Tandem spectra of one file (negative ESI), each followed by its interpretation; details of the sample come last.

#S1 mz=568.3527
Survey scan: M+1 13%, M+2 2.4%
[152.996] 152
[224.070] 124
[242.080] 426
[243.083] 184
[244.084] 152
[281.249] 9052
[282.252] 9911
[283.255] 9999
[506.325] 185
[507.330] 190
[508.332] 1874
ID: Mass differences fit C2H4O2 to 508.332. Tentatively the lipid LPC 18:1 (C26H52NO7P, [M+HCOO]-). What was isolated is the M+2 isotope of that ion. Retention 211 s. Collision energy 30.

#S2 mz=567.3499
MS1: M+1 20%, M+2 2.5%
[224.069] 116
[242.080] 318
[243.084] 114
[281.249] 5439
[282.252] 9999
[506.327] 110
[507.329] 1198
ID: Mass differences fit C2H4O2 to 507.329. The ion is C27H53NO9P-. What was isolated is the M+1 isotope of that ion. Retention 211 s. Collision energy 30.

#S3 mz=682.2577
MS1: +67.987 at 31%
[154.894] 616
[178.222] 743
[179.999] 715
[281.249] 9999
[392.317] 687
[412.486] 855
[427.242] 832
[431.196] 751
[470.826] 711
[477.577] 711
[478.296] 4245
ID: Tentative formulas, best first: C32H46NO11P2- 0.11. Retention 214 s. Collision energy 30.

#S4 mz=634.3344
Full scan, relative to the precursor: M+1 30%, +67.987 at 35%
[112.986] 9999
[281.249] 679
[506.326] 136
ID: Tentative composition C28H54NNaO11P-. Another ion of the same compound would help confirm this. Retention 211 s. Collision energy 30.

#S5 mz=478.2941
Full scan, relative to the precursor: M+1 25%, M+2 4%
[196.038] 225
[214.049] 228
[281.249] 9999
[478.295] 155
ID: Tentatively the lipid LPE 18:1 (C23H46NO7P, [M-H]-). Retention 214 s. Collision energy 30.

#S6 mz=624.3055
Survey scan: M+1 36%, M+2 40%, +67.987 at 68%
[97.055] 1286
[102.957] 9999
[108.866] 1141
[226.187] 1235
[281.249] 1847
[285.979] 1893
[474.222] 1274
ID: Tentative composition C27H53ClNNaO9P-. Another ion of the same compound would help confirm this. Retention 212 s. Collision energy 30.

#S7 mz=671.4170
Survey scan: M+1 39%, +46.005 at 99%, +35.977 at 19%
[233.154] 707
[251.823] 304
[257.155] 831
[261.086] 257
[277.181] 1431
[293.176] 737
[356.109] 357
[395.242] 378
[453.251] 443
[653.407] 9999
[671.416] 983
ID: Mass differences fit H2O to 653.407. Tentative formulas, best first: C33H60N4O8P- 0.31. Retention 212 s. Collision energy 30.

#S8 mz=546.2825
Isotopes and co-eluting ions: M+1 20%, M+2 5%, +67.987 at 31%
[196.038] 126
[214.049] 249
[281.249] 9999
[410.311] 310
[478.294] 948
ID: Tentatively the lipid LPE 18:1 (C23H46NO7P, [M-H+HCOONa]-). Another ion of the same compound would help confirm this. Retention 212 s. Collision energy 30.

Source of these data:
Source: Helicoverpa armigera
Mass spectrometer: Thermo Fusion Tribrid Orbitrap
Study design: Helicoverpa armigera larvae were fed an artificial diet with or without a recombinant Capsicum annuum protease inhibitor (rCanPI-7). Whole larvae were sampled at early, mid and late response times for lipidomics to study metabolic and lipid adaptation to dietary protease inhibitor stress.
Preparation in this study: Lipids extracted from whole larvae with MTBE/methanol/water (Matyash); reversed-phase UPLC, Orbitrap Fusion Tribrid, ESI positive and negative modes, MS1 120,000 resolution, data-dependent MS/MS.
Material: whole larvae
Treatment: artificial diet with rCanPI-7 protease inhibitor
Medium: artificial diet
Time: mid response (12-24 h)
Method: negative mode
Study: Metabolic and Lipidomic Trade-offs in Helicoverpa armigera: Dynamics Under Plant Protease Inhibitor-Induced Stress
